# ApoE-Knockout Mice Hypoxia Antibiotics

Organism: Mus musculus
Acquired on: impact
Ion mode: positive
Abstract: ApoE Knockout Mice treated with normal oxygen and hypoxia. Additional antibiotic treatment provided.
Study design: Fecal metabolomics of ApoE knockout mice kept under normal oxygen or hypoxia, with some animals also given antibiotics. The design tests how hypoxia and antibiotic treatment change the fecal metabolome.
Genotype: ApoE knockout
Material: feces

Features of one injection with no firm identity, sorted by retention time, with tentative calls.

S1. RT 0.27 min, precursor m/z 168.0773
<93.043, 9>, <94.067, 8> C6H8N+ loss of CH2N2O2, <95.061, 100> C5H7N2+ loss of C2H3NO2, <96.062, 14>, <105.048, 8>, <106.040, 10> C5H4N3+ loss of C2H6O2, <109.080, 11>, <122.061, 9>, <124.081, 9>, <126.025, 8>, <134.059, 12>, <149.031, 9>, <161.017, 9>, <168.078, 14> C7H10N3O2+ precursor
Interpretation: Tentatively Spinacine, O=C(O)C1Cc2[nH]cnc2CN1 (C7H9N3O2, [M+H]+). This scan alone may not settle the call.
Candidates for C7H9N3O2 [M+H]+, with the chance of each: 54% Spinacine, O=C(O)C1Cc2[nH]cnc2CN1; 46% not listed

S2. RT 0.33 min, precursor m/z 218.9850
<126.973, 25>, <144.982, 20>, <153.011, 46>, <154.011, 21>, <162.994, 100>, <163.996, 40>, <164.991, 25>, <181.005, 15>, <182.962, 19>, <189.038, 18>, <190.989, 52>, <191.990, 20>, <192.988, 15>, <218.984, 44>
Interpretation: Tentative composition C11H4ClO3+. Much of the strong signal is not assigned to this ion.

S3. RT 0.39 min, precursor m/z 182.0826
<84.961, 19>, <91.054, 100> C7H7+ benzyl/tropylium, <95.049, 84> C6H7O+ (*c1ccc(O)cc1), <96.044, 12> C5H6NO+ loss of C4H6O2, <96.051, 13>, <107.049, 43> C7H7O+ hydroxybenzyl, <118.067, 13> C8H8N+ loss of CH2O2 + H2O, <119.049, 82> C8H7O+ loss of CH5NO2, <123.044, 48> C7H7O2+ loss of C2H5NO, <136.078, 67>, <137.076, 17>, <147.044, 14> C9H7O2+ loss of H2O + NH3, <148.035, 11>, <165.008, 21>
Interpretation: [M+H]+ of C9H11NO3, probably Tyrosine, NC(Cc1ccc(O)cc1)C(=O)O. Likely class: Carboxylic acids and derivatives.
Candidates for C9H11NO3 [M+H]+, with the chance of each: 82% Tyrosine, NC(Cc1ccc(O)cc1)C(=O)O; 18% not listed

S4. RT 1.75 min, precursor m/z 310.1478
<100.022, 46> C4H6NS+, <105.001, 12> C3H5O2S+, <110.070, 6>, <120.081, 6> C8H10N+, <129.102, 5>, <136.078, 6> C5H14NOS+, <146.028, 100> C5H8NO2S+, <147.029, 6>, <147.115, 6>, <148.022, 7> C8H6NS+, <158.093, 5>, <159.089, 5>, <183.113, 5>, <310.147, 39> C16H24NO3S+ precursor
Interpretation: Tentative composition C16H24NO3S+. This scan alone may not settle the call.
Candidates for C16H23NO3S [M+H]+, with the chance of each: 11% CCC(C)(C)c1ccc(OCC2NC(C(=O)O)CS2)cc1; 89% not listed

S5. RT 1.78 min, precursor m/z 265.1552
<84.080, 9> C5H10N+, <86.098, 13> C5H12N+, <103.054, 24> C8H7+, <110.073, 8>, <116.072, 9> C5H10NO2+, <119.048, 10> C8H7O+, <120.081, 100> C8H10N+, <121.085, 23>, <125.029, 8>, <129.103, 9> C6H13N2O+, <136.086, 9>, <155.096, 10>, <158.093, 9>, <167.083, 10> C8H11N2O2+ loss of C6H10O
Interpretation: Ion C14H21N2O3+, likely [M+H]+ of C14H20N2O3; structure open.
Candidates for C14H20N2O3 [M+H]+, with the chance of each: 15% Phenylalanylvaline, CC(C)C(NC(=O)C(N)Cc1ccccc1)C(=O)O; 85% not listed

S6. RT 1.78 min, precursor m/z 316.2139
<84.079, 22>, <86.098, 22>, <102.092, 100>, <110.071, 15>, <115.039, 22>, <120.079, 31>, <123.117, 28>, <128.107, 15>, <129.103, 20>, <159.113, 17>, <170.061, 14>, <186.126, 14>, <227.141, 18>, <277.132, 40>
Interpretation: Tentative composition C16H30NO5+. This scan alone may not settle the call.

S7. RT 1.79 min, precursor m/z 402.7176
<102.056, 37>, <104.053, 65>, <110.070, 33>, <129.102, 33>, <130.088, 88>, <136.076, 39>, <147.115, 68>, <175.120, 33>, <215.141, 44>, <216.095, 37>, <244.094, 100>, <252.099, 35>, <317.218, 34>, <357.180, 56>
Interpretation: Low-mass fragments fit 130.088 C6H12NO2+, 102.056 C4H8NO2+.

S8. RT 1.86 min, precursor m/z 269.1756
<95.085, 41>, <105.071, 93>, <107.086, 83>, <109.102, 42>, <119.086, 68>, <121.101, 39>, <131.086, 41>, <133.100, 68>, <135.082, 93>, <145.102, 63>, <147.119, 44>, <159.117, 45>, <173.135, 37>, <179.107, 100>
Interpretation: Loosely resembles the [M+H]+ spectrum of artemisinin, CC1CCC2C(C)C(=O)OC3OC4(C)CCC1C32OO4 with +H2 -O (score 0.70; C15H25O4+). Ranked ion formulas (unconfirmed): C15H25O4+ (79% of fragment height). Low-mass fragments fit 119.086 C9H11+, 109.102 C8H13+, 107.086 C8H11+, 105.071 C8H9+.

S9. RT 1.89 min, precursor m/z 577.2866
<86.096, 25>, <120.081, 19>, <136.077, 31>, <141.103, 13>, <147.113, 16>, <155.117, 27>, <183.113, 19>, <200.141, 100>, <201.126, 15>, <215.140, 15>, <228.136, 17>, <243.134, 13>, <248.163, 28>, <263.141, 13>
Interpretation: Low-mass fragments fit 136.077 C8H10NO+, 86.096 C5H12N+. Possible markers: 136.077 (tyrosine immonium), 86.096 (leucine or isoleucine immonium).

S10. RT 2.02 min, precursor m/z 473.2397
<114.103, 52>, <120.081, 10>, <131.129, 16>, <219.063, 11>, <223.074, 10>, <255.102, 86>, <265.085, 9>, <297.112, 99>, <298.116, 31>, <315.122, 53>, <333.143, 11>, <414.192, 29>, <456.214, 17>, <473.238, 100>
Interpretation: Ranked ion formulas (unconfirmed): C24H33N4O6+ (97% of fragment height). The first would be C24H32N4O6 as [M+H]+. If C24H33N4O6+: fragments: 456.214 C24H30N3O6+, 414.192 C23H28NO6+, 333.143 C17H21N2O5+, 315.122 C18H19O5+, 297.112 C18H17O4+, 255.102 C16H15O3+, 219.063 C7H11N2O6+, 131.129 C5H15N4+, 120.081 C8H10N+, 114.103 C5H12N3+. Precursor loses NH3 to 456.214.

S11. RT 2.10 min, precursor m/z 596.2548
<126.022, 24> C2H8NO3S+, <199.149, 9> C15H19+, <208.065, 18> C7H14NO4S+, <209.133, 10> C16H17+, <213.164, 10> C16H21+, <227.144, 20> C16H19O+, <227.180, 9> C17H23+, <319.242, 20> C24H31+, <337.252, 53> C24H33O+, <338.255, 12>, <462.267, 100>, <463.270, 31>, <464.267, 8>, <480.275, 8>
Interpretation: [M+H]+ of C26H45NO10S2; a weak lead is 3-Sulfocholyltaurine, CC(CCC(=O)NCCS(=O)(=O)O)C1CCC2C3C(O)CC4CC(OS(=O)(=O)O)CCC4(C)C3CC(O)C12C or something close to it. Likely class: Steroids and steroid derivatives.
Candidates for C26H45NO10S2 [M+H]+, with the chance of each: 40% 3-Sulfocholyltaurine, CC(CCC(=O)NCCS(=O)(=O)O)C1CCC2C3C(O)CC4CC(OS(=O)(=O)O)CCC4(C)C3CC(O)C12C; 13% CC(CCC(=O)NCCS(=O)(=O)O)C1CCC2C3C(OS(=O)(=O)O)CC4CC(O)CCC4(C)C3CC(O)C12C; 6% CC(CCC(=O)NCCS(=O)(=O)O)C1CCC2C3C(OS(=O)(=O)O)C(O)C4CC(O)CCC4(C)C3CCC12C; 41% not listed

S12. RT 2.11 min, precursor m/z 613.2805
<126.023, 16> C2H8NO3S+, <208.064, 10> C7H14NO4S+, <209.133, 9>, <227.143, 12> C16H19O+, <227.180, 5> C17H23+, <319.241, 15>, <320.245, 5>, <337.252, 46>, <338.257, 10>, <462.266, 100>, <463.269, 33>, <464.268, 11>, <480.276, 21>, <498.288, 7>
Interpretation: [M+NH4]+ of C26H45NO10S2; a weak lead is 3-Sulfocholyltaurine, CC(CCC(=O)NCCS(=O)(=O)O)C1CCC2C3C(O)CC4CC(OS(=O)(=O)O)CCC4(C)C3CC(O)C12C or something close to it. Likely class: Steroids and steroid derivatives.
Candidates for C26H45NO10S2 [M+NH4]+, with the chance of each: 28% 3-Sulfocholyltaurine, CC(CCC(=O)NCCS(=O)(=O)O)C1CCC2C3C(O)CC4CC(OS(=O)(=O)O)CCC4(C)C3CC(O)C12C; 14% CC(CCC(=O)NCCS(=O)(=O)O)C1CCC2C3C(OS(=O)(=O)O)CC4CC(O)CCC4(C)C3CC(O)C12C; 3% CC(CCC(=O)NCCS(=O)(=O)O)C1CCC2C3C(O)CC4CC(O)CCC4(C)C3CC(OS(=O)(=O)O)C12C (in silico); 55% not listed

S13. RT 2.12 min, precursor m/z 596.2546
<126.022, 35> C2H8NO3S+, <159.116, 9> C12H15+, <199.148, 12> C15H19+, <208.064, 23> C7H14NO4S+, <209.132, 17> C16H17+, <213.164, 12> C16H21+, <227.144, 24> C16H19O+, <227.179, 11> C17H23+, <319.241, 25> C24H31+, <337.253, 61> C24H33O+, <338.256, 14>, <462.266, 100>, <463.270, 28>, <480.276, 9>
Interpretation: [M+H]+ of C26H45NO10S2; a weak lead is 3-Sulfocholyltaurine, CC(CCC(=O)NCCS(=O)(=O)O)C1CCC2C3C(O)CC4CC(OS(=O)(=O)O)CCC4(C)C3CC(O)C12C or something close to it. Likely class: Steroids and steroid derivatives.
Candidates for C26H45NO10S2 [M+H]+, with the chance of each: 40% 3-Sulfocholyltaurine, CC(CCC(=O)NCCS(=O)(=O)O)C1CCC2C3C(O)CC4CC(OS(=O)(=O)O)CCC4(C)C3CC(O)C12C; 13% CC(CCC(=O)NCCS(=O)(=O)O)C1CCC2C3C(OS(=O)(=O)O)CC4CC(O)CCC4(C)C3CC(O)C12C; 6% CC(CCC(=O)NCCS(=O)(=O)O)C1CCC2C3C(OS(=O)(=O)O)C(O)C4CC(O)CCC4(C)C3CCC12C; 41% not listed

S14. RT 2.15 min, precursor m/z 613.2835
<126.022, 12> C2H8NO3S+, <159.115, 7>, <208.064, 13> C7H14NO4S+, <213.162, 7>, <227.144, 8> C16H19O+, <319.241, 17>, <337.251, 32>, <338.254, 14>, <462.266, 100>, <463.268, 20>, <464.270, 7>, <468.244, 5>, <480.278, 13>, <498.284, 9>
Interpretation: [M+NH4]+ of C26H45NO10S2; a weak lead is 3-Sulfocholyltaurine, CC(CCC(=O)NCCS(=O)(=O)O)C1CCC2C3C(O)CC4CC(OS(=O)(=O)O)CCC4(C)C3CC(O)C12C or something close to it. Likely class: Steroids and steroid derivatives.
Candidates for C26H45NO10S2 [M+NH4]+, with the chance of each: 28% 3-Sulfocholyltaurine, CC(CCC(=O)NCCS(=O)(=O)O)C1CCC2C3C(O)CC4CC(OS(=O)(=O)O)CCC4(C)C3CC(O)C12C; 14% CC(CCC(=O)NCCS(=O)(=O)O)C1CCC2C3C(OS(=O)(=O)O)CC4CC(O)CCC4(C)C3CC(O)C12C; 3% CC(CCC(=O)NCCS(=O)(=O)O)C1CCC2C3C(O)CC4CC(O)CCC4(C)C3CC(OS(=O)(=O)O)C12C (in silico); 55% not listed

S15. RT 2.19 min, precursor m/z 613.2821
<126.023, 12> C2H8NO3S+, <136.077, 7> C8H10NO+, <157.098, 7> C7H13N2O2+, <171.114, 7> C8H15N2O2+, <227.140, 11> C11H19N2O3+, <319.243, 7>, <337.252, 35>, <338.254, 9>, <462.268, 100> C22H40NO9+, <463.272, 32>, <464.267, 7>, <480.276, 29>, <481.281, 9>, <498.277, 7>
Interpretation: [M+NH4]+ of C26H45NO10S2; a weak lead is 3-Sulfocholyltaurine, CC(CCC(=O)NCCS(=O)(=O)O)C1CCC2C3C(O)CC4CC(OS(=O)(=O)O)CCC4(C)C3CC(O)C12C or something close to it. Likely class: Steroids and steroid derivatives.
Candidates for C26H45NO10S2 [M+NH4]+, with the chance of each: 27% 3-Sulfocholyltaurine, CC(CCC(=O)NCCS(=O)(=O)O)C1CCC2C3C(O)CC4CC(OS(=O)(=O)O)CCC4(C)C3CC(O)C12C; 14% CC(CCC(=O)NCCS(=O)(=O)O)C1CCC2C3C(OS(=O)(=O)O)CC4CC(O)CCC4(C)C3CC(O)C12C; 3% CC(CCC(=O)NCCS(=O)(=O)O)C1CCC2C3C(O)CC4CC(O)CCC4(C)C3CC(OS(=O)(=O)O)C12C (in silico); 56% not listed

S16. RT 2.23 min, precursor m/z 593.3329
<343.167, 100> C19H23N2O4+, <344.173, 71>, <345.177, 13>, <466.232, 4>, <467.239, 3>, <468.248, 9> C26H34N3O5+, <469.255, 7>, <470.263, 4> C26H36N3O5+, <591.317, 8>, <593.332, 14> C33H45N4O6+ precursor
Interpretation: Ion C33H45N4O6+, likely [M+H]+ of C33H44N4O6; structure open. Likely class: Tetrapyrroles and derivatives.
Candidates for C33H44N4O6 [M+H]+, with the chance of each: 12% CCC1=C(C)C(=O)NC1CC1=NC(=Cc2[nH]c(CC3NC(=O)C(CC)C3C)c(C)c2CCC(=O)O)C(CCC(=O)O)=C1C (in silico); 4% CCC=C(C)C(Cc1[nH]c(C=C2N=C(CC3NC(=O)C(C)=C3CC)C(C)=C2CCC(=O)O)c(CCC(=O)O)c1C)NC=O; 84% not listed

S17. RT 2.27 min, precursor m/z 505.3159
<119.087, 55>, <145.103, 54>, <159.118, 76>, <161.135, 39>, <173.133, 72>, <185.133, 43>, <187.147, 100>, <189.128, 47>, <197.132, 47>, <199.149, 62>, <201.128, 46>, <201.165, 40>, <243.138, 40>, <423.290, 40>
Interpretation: Low-mass fragments fit 159.118 C12H15+, 145.103 C11H13+, 119.087 C9H11+.

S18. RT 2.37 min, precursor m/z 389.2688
<105.070, 40> C8H9+, <107.085, 43> C8H11+, <133.101, 73> C10H13+, <145.103, 64> C11H13+, <147.118, 92> C11H15+, <159.118, 80> C12H15+, <161.134, 49> C12H17+, <185.134, 46> C14H17+, <199.149, 61> C15H19+, <213.165, 52> C16H21+, <217.160, 51> C15H21O+, <227.142, 46> C16H19O+, <353.247, 66> C24H33O2+ loss of 2 H2O, <355.262, 100>
Interpretation: Ion formula C24H37O4+; adduct and structure open. Likely class: Steroids and steroid derivatives.

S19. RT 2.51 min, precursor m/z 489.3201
<95.087, 48> C7H11+, <107.085, 46> C8H11+, <131.084, 54>, <133.102, 56> C10H13+, <145.101, 62> C11H13+, <149.132, 56> C11H17+, <159.118, 52> C12H15+, <161.133, 71> C12H17+, <173.133, 80> C13H17+, <175.148, 76> C13H19+, <187.148, 100> C14H19+, <191.144, 60> C13H19O+, <193.159, 51> C13H21O+, <199.149, 50> C15H19+
Interpretation: Ion C29H45O6+, likely [M+H]+ of C29H44O6; structure open.
Candidates for C29H44O6 [M+H]+, with the chance of each: 15% CC1(C)CCC2(C(=O)O)CCC3=C(CCC4C3(C)CCC3C4(C)CC(O)C(O)C3(C)C(=O)O)C2C1; 85% not listed

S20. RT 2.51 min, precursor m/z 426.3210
<133.103, 18>, <145.102, 17> C11H13+, <147.117, 20> C11H15+, <159.117, 47> C12H15+, <161.135, 16>, <173.133, 19> C13H17+, <185.133, 15> C14H17+, <199.147, 22> C15H19+, <213.165, 19> C16H21+, <337.250, 25>, <353.247, 21>, <355.262, 100> C24H35O2+ loss of H9NO3, <356.264, 25>, <373.274, 22> C24H37O3+ loss of 2 H2O + NH3
Interpretation: Tentatively Muricholic acid, CC(CCC(=O)O)C1CCC2C3C(O)C(O)C4CC(O)CCC4(C)C3CCC12C (C24H40O5, [M+NH4]+).
Candidates for C24H40O5 [M+NH4]+, with the chance of each: 70% Muricholic acid, CC(CCC(=O)O)C1CCC2C3C(O)C(O)C4CC(O)CCC4(C)C3CCC12C; 5% CC(CCC(=O)O)C1CCC2C3C(O)CC4CC(O)CCC4(C)C3C(O)CC12C; 25% not listed

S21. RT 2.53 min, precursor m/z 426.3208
<107.085, 18> C8H11+, <133.101, 17> C10H13+, <145.100, 20> C11H13+, <147.117, 25> C11H15+, <159.117, 40> C12H15+, <161.133, 29> C12H17+, <173.133, 21> C13H17+, <195.141, 25>, <199.148, 17> C15H19+, <337.252, 39> C24H33O+ loss of H11NO4, <353.245, 21>, <355.262, 100> C24H35O2+ loss of H9NO3, <356.266, 37>, <373.273, 19> C24H37O3+ loss of 2 H2O + NH3
Interpretation: Tentatively Muricholic acid, CC(CCC(=O)O)C1CCC2C3C(O)C(O)C4CC(O)CCC4(C)C3CCC12C (C24H40O5, [M+NH4]+). Likely class: Steroids and steroid derivatives.
Candidates for C24H40O5 [M+NH4]+, with the chance of each: 69% Muricholic acid, CC(CCC(=O)O)C1CCC2C3C(O)C(O)C4CC(O)CCC4(C)C3CCC12C; 5% CC(CCC(=O)O)C1CCC2C3C(O)CC4CC(O)CCC4(C)C3C(O)CC12C; 26% not listed

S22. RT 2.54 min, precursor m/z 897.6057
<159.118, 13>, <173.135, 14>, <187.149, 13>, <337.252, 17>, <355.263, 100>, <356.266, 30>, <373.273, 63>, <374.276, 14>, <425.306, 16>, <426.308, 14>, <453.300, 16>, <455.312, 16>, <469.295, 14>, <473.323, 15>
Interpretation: Low-mass fragments fit 159.118 C12H15+.

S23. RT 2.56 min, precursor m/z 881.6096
<191.146, 10>, <199.149, 11> C15H19+, <353.247, 13>, <355.264, 41>, <356.266, 11>, <371.259, 9>, <373.274, 29>, <397.274, 32>, <437.304, 19>, <439.314, 10>, <455.314, 72>, <456.317, 17>, <473.325, 100>, <474.329, 28>
Interpretation: Tentative composition C46H86N2NaO12+. Another ion of the same compound would help confirm this.

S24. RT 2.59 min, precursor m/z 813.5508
<159.117, 6> C12H15+, <335.237, 13> C24H31O+, <337.251, 11> C24H33O+, <353.248, 28> C24H33O2+, <354.252, 5>, <355.263, 77> C24H35O2+, <356.267, 9>, <371.257, 20> C24H35O3+, <372.260, 5>, <373.274, 100> C24H37O3+, <374.276, 13>, <389.269, 16> C24H37O4+, <391.282, 7> C24H39O4+, <407.279, 10> C24H39O5+
Interpretation: Tentative composition C48H77O10+. This scan alone may not settle the call.
Candidates for C24H38O5 [2M+H]+, with the chance of each: 11% CC(CCC(=O)O)C1CCC2C3C(O)C(=O)C4CC(O)CCC4(C)C3CCC12C; 89% not listed

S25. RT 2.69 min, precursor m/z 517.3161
<121.102, 46> C9H13+, <133.103, 49> C10H13+, <159.116, 42>, <161.132, 36> C12H17+, <173.131, 69> C13H17+, <175.148, 77> C13H19+, <187.150, 65> C14H19+, <191.145, 35> C13H19O+, <215.146, 49>, <219.138, 37> C14H19O2+, <233.154, 44> C15H21O2+, <435.292, 39> C29H39O3+ loss of CH6O4, <514.351, 100>, <515.357, 81>
Interpretation: Ion C30H45O7+, likely [M+H]+ of C30H44O7; structure open.

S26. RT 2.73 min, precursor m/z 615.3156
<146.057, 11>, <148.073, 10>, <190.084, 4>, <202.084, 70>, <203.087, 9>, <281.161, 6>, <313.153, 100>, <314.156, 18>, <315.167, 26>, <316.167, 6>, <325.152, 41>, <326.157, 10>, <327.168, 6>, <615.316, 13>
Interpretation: Tentatively Urobilinogen, CCC1=C(C)C(Cc2[nH]c(Cc3[nH]c(CC4NC(=O)C(C)=C4CC)c(C)c3CCC(=O)O)c(CCC(=O)O)c2C)NC1=O (C33H44N4O6, [M+Na]+). Likely class: Tetrapyrroles and derivatives.
Candidates for C33H44N4O6 [M+Na]+, with the chance of each: 56% Urobilinogen, CCC1=C(C)C(Cc2[nH]c(Cc3[nH]c(CC4NC(=O)C(C)=C4CC)c(C)c3CCC(=O)O)c(CCC(=O)O)c2C)NC1=O; 16% CCC1=C(C)C(Cc2[nH]c(Cc3[nH]c(CC4NC(=O)C(CC)=C4C)c(C)c3CCC(=O)O)c(CCC(=O)O)c2C)NC1=O; 28% not listed

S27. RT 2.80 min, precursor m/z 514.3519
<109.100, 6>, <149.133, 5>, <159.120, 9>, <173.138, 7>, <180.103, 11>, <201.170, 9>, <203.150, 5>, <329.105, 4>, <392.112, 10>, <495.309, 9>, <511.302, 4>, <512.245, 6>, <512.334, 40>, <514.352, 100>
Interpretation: Low-mass fragments fit 149.133 C11H17+.

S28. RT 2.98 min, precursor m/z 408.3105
<145.101, 45> C11H13+, <147.119, 15>, <161.134, 27> C12H17+, <199.149, 19> C15H19+, <201.165, 17> C15H21+, <213.165, 17> C16H21+, <215.180, 28> C16H23+, <309.257, 100> C23H33+ loss of CH9NO4, <310.261, 26>, <327.268, 19> C23H35O+ loss of CH7NO3, <337.253, 32> C24H33O+ loss of H9NO3, <355.263, 66> C24H35O2+ loss of 2 H2O + NH3, <356.265, 18>, <373.274, 23> C24H37O3+ loss of H2O + NH3
Interpretation: Tentatively 12-Ketolithocholic acid, CC(CCC(=O)O)C1CCC2C3CCC4CC(O)CCC4(C)C3CC(=O)C12C (C24H38O4, [M+NH4]+).
Candidates for C24H38O4 [M+NH4]+, with the chance of each: 56% 12-Ketolithocholic acid, CC(CCC(=O)O)C1CCC2C3CCC4CC(O)CCC4(C)C3CC(=O)C12C; 7% 7beta-Hydroxy-12-oxo-5beta-cholan-24-oic Acid, CC(CCC(=O)O)C1CCC2C3C(O)CC4CCCCC4(C)C3CC(=O)C12C; 6% 3a,7k-chenodeoxy-cholic-acid, CC(CCC(=O)O)C1CCC2C3C(=O)CC4CC(O)CCC4(C)C3CCC12C; 31% not listed

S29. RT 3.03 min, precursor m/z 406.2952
<145.102, 55> C11H13+, <147.118, 75> C11H15+, <159.118, 27> C12H15+, <185.135, 23>, <199.149, 26> C15H19+, <211.148, 25> C16H19+, <215.180, 23> C16H23+, <307.241, 26> C23H31+ loss of CH9NO4, <309.256, 41>, <325.252, 100> C23H33O+ loss of CH7NO3, <326.256, 28>, <353.246, 60> C24H33O2+ loss of 2 H2O + NH3, <355.263, 75>, <371.258, 67> C24H35O3+ loss of H2O + NH3
Interpretation: Ion C24H40NO4+, likely [M+NH4]+ of C24H36O4; structure open. Likely class: Steroids and steroid derivatives.
Candidates, with the chance of each: 49% 3,12-Diketocholanic acid, CC(CCC(=O)O)C1CCC2C3CCC4CC(=O)CCC4(C)C3CC(=O)C12C as [M+NH4]+; 4% CC(CCC(N)=O)C1CCC2C3C(O)CC4CC(O)CCC4(C)C3CC(=O)C12C as [M+H]+; 3% 7,12-Dioxo-5beta-cholan-24-oic acid, CC(CCC(=O)O)C1CCC2C3C(=O)CC4CCCCC4(C)C3CC(=O)C12C as [M+NH4]+; 44% not listed
